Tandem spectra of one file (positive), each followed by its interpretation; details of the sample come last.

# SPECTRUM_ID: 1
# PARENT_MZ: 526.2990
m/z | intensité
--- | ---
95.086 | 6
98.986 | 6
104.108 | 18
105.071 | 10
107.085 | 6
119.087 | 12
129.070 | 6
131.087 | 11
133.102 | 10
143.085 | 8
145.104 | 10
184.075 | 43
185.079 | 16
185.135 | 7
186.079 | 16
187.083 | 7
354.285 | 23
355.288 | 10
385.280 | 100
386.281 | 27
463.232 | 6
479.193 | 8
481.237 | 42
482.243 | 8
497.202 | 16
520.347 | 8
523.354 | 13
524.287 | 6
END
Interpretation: Losses from the precursor: C2H8NO4P to 385.280. Fragments with one fitting formula: 133.102 C10H13+, 129.070 C10H9+, 119.087 C9H11+, 104.108 C5H14NO+, 95.086 C7H11+. Possible markers: 104.108 (choline). Elutes at 409 s.

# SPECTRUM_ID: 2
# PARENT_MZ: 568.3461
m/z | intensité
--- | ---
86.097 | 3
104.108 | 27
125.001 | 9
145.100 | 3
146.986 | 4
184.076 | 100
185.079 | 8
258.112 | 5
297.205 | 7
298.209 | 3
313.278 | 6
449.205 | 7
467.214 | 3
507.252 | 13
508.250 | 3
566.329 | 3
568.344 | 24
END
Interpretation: Probably LPC 22:6, C30H50NO7P, as [M+H]+. Elutes at 412 s.
Peak assignments: 568.344 = C30H51NO7P+ precursor; 297.205 = C17H29O4+; 184.076 = C12H10NO+; 125.001 = C2H6O4P+; 104.108 = C5H14NO+

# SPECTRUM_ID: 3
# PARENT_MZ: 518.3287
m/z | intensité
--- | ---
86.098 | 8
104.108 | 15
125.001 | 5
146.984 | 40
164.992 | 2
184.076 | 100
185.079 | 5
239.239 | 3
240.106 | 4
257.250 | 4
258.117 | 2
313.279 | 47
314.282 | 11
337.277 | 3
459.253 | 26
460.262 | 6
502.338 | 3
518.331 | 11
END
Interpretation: Losses from the precursor: C3H9N to 459.253. Fragments with one fitting formula: 104.108 C5H14NO+. Possible markers: 104.108 (choline). Elutes at 416 s.

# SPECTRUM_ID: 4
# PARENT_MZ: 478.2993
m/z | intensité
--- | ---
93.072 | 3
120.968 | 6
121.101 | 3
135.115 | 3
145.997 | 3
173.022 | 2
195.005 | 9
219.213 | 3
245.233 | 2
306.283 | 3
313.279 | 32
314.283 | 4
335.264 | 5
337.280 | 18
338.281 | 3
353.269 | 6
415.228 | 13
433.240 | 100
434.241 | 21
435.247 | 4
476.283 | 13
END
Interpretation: Losses from the precursor: C2H7N to 433.240, C2H8NO4P to 337.280. Elutes at 417 s.

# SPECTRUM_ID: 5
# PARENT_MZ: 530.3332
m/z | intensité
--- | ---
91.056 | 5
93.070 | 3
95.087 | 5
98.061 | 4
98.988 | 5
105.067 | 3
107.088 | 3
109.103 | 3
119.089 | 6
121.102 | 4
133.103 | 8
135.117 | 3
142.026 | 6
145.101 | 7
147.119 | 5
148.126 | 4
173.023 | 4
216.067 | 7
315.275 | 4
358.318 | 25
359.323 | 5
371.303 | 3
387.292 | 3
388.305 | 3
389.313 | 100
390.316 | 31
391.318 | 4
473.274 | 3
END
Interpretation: Tentative composition C27H48NO9+. Another ion of the same compound would help confirm this. Elutes at 435 s.
Peak assignments: 216.067 = C12H10NO3+; 145.101 = C11H13+; 121.102 = C9H13+; 95.087 = C7H11+

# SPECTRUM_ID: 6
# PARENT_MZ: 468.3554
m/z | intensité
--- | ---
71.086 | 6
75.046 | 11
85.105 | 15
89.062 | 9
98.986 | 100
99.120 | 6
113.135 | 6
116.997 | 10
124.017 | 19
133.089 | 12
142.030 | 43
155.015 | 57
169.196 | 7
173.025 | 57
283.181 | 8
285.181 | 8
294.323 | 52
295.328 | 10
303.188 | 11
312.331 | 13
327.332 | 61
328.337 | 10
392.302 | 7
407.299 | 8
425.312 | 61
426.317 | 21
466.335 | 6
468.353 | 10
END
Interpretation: Fragments with one fitting formula: 169.196 C12H25+, 71.086 C5H11+. Elutes at 465 s.

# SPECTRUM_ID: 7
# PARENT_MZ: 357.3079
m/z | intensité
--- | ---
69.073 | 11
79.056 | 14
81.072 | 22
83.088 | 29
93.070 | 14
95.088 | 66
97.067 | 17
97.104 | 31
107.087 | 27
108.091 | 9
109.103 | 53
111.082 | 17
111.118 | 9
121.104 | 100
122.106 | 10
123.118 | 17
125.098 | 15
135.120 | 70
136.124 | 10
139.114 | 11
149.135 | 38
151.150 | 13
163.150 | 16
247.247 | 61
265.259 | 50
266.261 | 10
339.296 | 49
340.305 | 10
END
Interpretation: Losses from the precursor: H2O to 339.296. Fragments with one fitting formula: 123.118 C9H15+, 111.118 C8H15+, 93.070 C7H9+. Elutes at 512 s.

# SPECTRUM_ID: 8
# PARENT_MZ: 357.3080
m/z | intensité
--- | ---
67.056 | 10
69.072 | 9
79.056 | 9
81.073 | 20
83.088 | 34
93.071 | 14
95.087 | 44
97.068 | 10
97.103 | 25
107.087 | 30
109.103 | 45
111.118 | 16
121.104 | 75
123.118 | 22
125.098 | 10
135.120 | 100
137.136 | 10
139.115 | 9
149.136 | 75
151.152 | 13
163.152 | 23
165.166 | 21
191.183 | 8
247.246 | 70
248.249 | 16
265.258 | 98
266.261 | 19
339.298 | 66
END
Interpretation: Losses from the precursor: H2O to 339.298. Fragments with one fitting formula: 123.118 C9H15+, 93.071 C7H9+, 79.056 C6H7+. Elutes at 516 s.

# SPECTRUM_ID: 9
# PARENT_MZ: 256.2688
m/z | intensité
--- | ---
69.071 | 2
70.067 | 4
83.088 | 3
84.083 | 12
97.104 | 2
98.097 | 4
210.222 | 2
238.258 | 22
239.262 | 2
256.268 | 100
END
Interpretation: Losses from the precursor: H2O to 238.258. Elutes at 550 s.

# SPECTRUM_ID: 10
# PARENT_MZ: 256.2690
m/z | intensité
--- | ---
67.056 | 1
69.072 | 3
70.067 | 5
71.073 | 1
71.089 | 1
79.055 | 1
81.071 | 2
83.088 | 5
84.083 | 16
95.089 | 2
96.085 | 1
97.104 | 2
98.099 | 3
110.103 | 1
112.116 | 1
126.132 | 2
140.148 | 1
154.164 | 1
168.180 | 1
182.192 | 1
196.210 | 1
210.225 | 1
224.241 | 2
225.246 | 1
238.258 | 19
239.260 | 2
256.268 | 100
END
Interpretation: Losses from the precursor: H2O to 238.258. Elutes at 551 s.

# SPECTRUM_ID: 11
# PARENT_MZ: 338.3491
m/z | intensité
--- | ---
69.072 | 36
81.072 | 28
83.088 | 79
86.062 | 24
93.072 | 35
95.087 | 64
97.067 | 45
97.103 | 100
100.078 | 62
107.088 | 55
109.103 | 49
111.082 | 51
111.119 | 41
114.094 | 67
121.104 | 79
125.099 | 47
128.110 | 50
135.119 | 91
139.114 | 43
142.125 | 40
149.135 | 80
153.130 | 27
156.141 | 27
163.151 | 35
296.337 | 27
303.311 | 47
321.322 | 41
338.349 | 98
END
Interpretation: Losses from the precursor: NH3 to 321.322, H2O + NH3 to 303.311, C2H2O to 296.337. Elutes at 585 s.

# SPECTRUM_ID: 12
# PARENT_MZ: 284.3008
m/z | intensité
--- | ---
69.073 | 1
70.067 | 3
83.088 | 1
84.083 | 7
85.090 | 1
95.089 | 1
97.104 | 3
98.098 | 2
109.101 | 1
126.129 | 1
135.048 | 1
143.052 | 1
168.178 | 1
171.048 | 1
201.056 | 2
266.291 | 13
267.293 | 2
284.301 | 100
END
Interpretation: Losses from the precursor: H2O to 266.291. Elutes at 585 s.

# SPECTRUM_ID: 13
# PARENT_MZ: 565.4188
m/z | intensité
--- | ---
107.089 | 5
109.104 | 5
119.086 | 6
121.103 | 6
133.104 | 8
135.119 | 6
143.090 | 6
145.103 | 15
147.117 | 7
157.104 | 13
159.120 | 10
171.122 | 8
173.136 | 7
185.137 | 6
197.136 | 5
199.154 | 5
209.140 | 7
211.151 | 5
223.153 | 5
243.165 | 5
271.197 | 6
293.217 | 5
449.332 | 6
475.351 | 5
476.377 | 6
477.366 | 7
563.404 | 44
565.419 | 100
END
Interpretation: Fragments with one fitting formula: 147.117 C11H15+, 119.086 C9H11+. Elutes at 592 s.

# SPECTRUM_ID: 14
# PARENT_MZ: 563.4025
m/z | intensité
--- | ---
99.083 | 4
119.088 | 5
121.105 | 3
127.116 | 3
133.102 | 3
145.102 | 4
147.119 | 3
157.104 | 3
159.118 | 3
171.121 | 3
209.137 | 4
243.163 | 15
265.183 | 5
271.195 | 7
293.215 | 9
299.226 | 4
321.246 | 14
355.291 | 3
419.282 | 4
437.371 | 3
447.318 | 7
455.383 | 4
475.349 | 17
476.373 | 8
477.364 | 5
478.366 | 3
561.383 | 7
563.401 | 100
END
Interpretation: Fragments with one fitting formula: 159.118 C12H15+, 145.102 C11H13+, 133.102 C10H13+. Elutes at 597 s.

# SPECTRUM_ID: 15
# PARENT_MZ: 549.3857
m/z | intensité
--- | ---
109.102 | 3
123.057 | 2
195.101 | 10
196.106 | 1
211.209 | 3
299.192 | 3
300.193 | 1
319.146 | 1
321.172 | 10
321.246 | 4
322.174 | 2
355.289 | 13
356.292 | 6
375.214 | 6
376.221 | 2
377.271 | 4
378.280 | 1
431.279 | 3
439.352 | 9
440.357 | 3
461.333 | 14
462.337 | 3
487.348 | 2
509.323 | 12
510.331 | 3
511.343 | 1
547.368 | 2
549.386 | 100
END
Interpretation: Fragments with one fitting formula: 109.102 C8H13+. Elutes at 600 s.

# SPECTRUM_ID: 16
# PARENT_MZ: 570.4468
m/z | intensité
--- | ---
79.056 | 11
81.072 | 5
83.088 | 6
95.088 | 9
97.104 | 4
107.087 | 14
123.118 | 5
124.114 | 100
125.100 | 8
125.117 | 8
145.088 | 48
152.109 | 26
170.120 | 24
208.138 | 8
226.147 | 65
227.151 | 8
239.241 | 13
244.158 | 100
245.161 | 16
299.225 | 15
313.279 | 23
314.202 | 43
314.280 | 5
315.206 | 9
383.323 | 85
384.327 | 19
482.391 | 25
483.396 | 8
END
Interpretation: Fragments with one fitting formula: 123.118 C9H15+, 107.087 C8H11+. Elutes at 608 s.

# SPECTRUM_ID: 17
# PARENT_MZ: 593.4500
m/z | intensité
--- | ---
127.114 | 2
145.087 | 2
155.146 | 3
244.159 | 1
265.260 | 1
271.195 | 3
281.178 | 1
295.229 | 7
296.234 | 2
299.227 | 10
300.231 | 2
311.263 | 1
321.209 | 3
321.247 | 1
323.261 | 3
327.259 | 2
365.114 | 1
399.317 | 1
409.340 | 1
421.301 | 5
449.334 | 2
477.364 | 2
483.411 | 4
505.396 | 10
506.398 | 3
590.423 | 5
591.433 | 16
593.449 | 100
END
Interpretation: No annotation. Elutes at 615 s.

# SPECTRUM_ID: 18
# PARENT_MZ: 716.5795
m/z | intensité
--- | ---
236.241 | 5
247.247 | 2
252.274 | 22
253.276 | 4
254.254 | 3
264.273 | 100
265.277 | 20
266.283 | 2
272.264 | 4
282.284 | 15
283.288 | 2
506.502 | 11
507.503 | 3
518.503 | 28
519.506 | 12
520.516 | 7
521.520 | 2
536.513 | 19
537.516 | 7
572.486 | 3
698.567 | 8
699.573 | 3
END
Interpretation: Tentative composition C44H78NO6+. This spectrum alone may not be enough to confirm it. Much of the strong signal is not assigned to this ion. Elutes at 618 s.

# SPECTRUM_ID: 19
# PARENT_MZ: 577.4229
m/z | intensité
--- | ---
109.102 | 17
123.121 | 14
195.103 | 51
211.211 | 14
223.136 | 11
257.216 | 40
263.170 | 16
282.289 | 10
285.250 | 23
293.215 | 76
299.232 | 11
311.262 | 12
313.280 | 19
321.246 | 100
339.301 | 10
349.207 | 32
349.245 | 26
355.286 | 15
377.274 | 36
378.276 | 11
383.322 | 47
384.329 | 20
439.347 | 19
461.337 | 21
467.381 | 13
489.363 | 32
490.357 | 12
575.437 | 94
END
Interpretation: Fragments with one fitting formula: 109.102 C8H13+. Elutes at 622 s.

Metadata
Source given for the study: food metagenome
Acquired on: maXis
Study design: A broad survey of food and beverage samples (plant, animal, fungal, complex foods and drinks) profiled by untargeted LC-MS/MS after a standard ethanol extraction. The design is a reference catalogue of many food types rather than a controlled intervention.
This injection: extract: ethanol-water (19:1); method: C18 reverse phase UHPLC, ESI positive, Bruker maXis impact HD; material: Custard; food category: food_source_complex; setting: solid material, frozen
Dataset: GFOP - Food - Beverage - Data set 1
Keywords: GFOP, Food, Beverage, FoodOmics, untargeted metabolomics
